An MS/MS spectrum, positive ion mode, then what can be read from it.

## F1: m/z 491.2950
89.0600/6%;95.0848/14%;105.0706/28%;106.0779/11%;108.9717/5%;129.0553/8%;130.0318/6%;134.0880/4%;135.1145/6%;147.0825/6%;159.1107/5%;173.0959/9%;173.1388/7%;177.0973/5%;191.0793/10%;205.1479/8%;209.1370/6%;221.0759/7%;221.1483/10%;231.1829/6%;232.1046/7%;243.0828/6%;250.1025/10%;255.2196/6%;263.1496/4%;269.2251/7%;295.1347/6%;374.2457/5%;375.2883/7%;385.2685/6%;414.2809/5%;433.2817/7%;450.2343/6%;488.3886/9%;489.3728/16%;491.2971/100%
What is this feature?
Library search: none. Formula: undetermined. Small ions: 105.0706 C8H9+, 89.0600 C4H9O2+. RT 414 s.

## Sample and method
Organism or sample type: Homo sapiens
Mass spectrometer: maXis
Preparation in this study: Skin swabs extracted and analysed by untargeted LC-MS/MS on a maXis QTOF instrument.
Material: skin swab
Clinical group: healthy
Title: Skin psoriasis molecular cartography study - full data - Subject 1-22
Keywords: Skin, Psoriasis
